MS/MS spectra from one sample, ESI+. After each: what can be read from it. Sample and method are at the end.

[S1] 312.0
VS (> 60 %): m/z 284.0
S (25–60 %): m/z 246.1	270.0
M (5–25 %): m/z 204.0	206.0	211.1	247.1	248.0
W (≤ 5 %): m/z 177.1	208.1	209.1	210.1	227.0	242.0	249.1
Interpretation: Reads as inorganic or metal-containing ion. This scan alone may not settle the call. Estimated probability 0.78. Retention time: 213 s. CE 35.

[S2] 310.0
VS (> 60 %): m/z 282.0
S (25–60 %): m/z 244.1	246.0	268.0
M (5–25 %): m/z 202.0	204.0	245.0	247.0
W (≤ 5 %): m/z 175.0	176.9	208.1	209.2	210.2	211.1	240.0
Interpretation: Reads as inorganic or metal-containing ion. This scan alone may not settle the call. Estimated probability 0.78. Retention time: 218 s. CE 35.

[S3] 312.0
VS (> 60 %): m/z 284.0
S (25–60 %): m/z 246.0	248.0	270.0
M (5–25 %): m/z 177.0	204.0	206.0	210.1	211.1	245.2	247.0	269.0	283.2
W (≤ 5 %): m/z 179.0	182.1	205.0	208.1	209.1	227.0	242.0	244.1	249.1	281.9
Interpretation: Reads as inorganic or metal-containing ion. This scan alone may not settle the call. Estimated probability 0.78. Retention time: 212 s. CE 35.

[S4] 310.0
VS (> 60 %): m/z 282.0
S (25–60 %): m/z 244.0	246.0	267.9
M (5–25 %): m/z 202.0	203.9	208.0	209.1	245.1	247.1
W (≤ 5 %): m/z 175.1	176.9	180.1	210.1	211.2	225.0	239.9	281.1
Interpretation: Reads as inorganic or metal-containing ion. This scan alone may not settle the call. Estimated probability 0.78. Retention time: 216 s. CE 35.

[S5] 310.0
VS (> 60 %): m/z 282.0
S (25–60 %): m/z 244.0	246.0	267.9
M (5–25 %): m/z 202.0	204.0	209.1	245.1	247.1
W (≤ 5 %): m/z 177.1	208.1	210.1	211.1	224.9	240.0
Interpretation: Reads as inorganic or metal-containing ion. This scan alone may not settle the call. Estimated probability 0.78. Retention time: 210 s. CE 35.

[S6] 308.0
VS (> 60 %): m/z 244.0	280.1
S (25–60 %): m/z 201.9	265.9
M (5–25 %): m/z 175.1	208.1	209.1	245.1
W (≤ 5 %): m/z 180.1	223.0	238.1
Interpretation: Reads as inorganic or metal-containing ion. This scan alone may not settle the call. Estimated probability 0.78. Retention time: 214 s. CE 35.

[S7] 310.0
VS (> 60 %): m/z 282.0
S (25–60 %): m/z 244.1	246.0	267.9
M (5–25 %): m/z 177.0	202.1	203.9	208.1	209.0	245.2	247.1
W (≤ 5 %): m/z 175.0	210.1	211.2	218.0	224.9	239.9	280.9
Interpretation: Reads as inorganic or metal-containing ion. This scan alone may not settle the call. Estimated probability 0.78. Retention time: 214 s. CE 35.

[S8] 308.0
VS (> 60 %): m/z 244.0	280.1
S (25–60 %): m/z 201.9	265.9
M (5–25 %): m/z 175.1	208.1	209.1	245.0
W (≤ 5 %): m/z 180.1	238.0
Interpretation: Reads as inorganic or metal-containing ion. This scan alone may not settle the call. Estimated probability 0.78. Retention time: 209 s. CE 35.

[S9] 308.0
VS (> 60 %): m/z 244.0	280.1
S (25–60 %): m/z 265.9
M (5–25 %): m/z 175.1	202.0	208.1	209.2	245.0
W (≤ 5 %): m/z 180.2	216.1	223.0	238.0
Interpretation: Reads as inorganic or metal-containing ion. This scan alone may not settle the call. Estimated probability 0.78. Retention time: 218 s. CE 35.

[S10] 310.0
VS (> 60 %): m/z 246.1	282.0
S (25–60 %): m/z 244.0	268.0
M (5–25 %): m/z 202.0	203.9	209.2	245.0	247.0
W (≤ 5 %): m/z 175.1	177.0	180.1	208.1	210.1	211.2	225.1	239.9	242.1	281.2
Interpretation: Reads as inorganic or metal-containing ion. This scan alone may not settle the call. Estimated probability 0.78. Retention time: 217 s. CE 35.

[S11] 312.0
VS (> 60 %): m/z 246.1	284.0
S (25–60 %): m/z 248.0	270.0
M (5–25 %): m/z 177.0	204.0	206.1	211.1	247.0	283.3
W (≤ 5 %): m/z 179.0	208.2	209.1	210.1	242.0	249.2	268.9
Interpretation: Reads as inorganic or metal-containing ion. This scan alone may not settle the call. Estimated probability 0.78. Retention time: 215 s. CE 35.

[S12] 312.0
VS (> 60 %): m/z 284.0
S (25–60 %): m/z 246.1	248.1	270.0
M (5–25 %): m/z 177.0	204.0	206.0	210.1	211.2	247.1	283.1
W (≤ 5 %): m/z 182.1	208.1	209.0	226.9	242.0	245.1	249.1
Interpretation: Reads as inorganic or metal-containing ion. This scan alone may not settle the call. Estimated probability 0.78. Retention time: 216 s. CE 35.

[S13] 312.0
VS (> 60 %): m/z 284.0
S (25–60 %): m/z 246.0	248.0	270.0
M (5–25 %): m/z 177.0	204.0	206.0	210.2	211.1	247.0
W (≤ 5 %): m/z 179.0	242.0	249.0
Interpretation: Reads as inorganic or metal-containing ion. This scan alone may not settle the call. Estimated probability 0.78. Retention time: 218 s. CE 35.

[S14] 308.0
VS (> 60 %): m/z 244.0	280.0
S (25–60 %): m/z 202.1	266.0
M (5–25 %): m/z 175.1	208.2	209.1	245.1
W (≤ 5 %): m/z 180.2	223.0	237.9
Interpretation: Reads as inorganic or metal-containing ion. This scan alone may not settle the call. Estimated probability 0.78. Retention time: 213 s. CE 35.

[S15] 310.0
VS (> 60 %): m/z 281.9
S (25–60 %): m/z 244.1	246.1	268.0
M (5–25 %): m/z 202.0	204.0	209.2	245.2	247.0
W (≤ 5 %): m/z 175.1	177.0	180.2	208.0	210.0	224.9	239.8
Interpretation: Reads as inorganic or metal-containing ion. This scan alone may not settle the call. Estimated probability 0.78. Retention time: 211 s. CE 35.

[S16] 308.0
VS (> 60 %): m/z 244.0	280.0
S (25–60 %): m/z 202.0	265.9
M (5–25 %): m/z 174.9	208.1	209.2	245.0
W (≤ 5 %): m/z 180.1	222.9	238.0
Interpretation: Reads as inorganic or metal-containing ion. This scan alone may not settle the call. Estimated probability 0.78. Retention time: 217 s. CE 35.

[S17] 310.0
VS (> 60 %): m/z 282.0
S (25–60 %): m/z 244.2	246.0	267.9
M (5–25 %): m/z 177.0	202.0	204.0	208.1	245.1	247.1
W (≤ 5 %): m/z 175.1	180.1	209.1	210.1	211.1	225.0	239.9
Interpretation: Reads as inorganic or metal-containing ion. This scan alone may not settle the call. Estimated probability 0.78. Retention time: 213 s. CE 35.

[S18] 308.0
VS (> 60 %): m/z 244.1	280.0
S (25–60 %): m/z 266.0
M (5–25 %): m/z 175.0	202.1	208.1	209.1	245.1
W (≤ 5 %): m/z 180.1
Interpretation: Reads as inorganic or metal-containing ion. This scan alone may not settle the call. Estimated probability 0.78. Retention time: 215 s. CE 35.

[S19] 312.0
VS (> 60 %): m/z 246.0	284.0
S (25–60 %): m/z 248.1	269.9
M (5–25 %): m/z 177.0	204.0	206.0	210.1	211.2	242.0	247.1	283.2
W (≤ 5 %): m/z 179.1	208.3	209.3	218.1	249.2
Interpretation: Reads as inorganic or metal-containing ion. Estimated probability 0.80. Retention time: 219 s. CE 35.

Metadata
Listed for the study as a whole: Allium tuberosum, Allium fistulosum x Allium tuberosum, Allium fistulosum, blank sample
MS platform: LTQ-FT (Thermo Fisher Scientific)
Sample metadata: tissue: leaf; organism: Allium fistulosum x Allium tuberosum; cultivar: Nakamidori
Dataset: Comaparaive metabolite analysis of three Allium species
